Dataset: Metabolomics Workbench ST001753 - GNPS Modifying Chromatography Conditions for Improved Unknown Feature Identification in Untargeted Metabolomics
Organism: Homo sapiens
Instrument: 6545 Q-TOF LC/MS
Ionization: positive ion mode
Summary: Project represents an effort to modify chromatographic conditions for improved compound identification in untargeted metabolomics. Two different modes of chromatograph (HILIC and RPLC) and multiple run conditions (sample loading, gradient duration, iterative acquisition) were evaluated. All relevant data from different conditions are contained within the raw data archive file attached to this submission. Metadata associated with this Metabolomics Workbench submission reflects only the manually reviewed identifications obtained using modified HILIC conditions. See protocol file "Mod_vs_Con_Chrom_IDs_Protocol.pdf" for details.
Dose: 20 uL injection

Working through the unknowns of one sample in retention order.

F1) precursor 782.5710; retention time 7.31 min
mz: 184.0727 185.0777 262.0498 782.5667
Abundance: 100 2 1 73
assignment: [C5H15NO4P+] - - [precursor]
ID: C44H81NO8P+; most likely C44H80NO8P as [M+H]+. No structure assigned. Class: Glycerophospholipids.

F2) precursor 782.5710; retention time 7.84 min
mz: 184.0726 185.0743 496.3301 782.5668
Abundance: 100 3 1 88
assignment: [C5H15NO4P+] - - [precursor]
ID: C44H81NO8P+; most likely C44H80NO8P as [M+H]+. No structure assigned. Class: Glycerophospholipids.

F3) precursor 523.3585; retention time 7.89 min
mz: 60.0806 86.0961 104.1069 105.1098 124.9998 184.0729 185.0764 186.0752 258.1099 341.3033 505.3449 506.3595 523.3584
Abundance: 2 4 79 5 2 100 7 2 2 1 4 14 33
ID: Composition C26H53NO7P+; not identified further. Class: Glycerophospholipids. The selected precursor is its M+1 isotope peak.

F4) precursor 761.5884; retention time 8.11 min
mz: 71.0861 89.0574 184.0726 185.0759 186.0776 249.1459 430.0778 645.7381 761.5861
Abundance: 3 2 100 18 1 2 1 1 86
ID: Probably PC 34:1, C42H82NO8P, as [M+H]+. The selected precursor is its M+1 isotope peak.

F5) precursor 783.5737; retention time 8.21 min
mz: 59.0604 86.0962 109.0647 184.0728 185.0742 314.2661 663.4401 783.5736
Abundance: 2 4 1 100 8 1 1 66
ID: Probably PC 36:4, C44H80NO8P, as [M+H]+. The selected precursor is its M+1 isotope peak.

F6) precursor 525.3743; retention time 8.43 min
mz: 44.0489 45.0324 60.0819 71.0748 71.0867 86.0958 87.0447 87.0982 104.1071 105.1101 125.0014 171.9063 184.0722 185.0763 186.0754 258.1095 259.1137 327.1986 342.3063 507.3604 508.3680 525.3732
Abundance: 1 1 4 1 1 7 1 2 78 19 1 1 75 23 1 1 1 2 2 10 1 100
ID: Composition C26H55NO7P+; not identified further. Class: Glycerophospholipids. The selected precursor is its M+1 isotope peak.

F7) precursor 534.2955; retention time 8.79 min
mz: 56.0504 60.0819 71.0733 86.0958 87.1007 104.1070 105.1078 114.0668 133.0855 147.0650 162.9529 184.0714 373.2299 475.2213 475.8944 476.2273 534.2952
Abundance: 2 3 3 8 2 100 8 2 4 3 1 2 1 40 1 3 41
assignment: - - - [C5H12N+] - [C5H14NO+] - - - - - - - [C21H41KO7P+] - - [precursor]
ID: Probably LPC 16:0, C24H50NO7P, as [M+K]+.

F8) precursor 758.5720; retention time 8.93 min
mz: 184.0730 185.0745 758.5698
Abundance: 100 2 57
assignment: [C5H15NO4P+] - [precursor]
ID: C42H81NO8P+; most likely C42H80NO8P as [M+H]+. No structure assigned. Class: Glycerophospholipids.
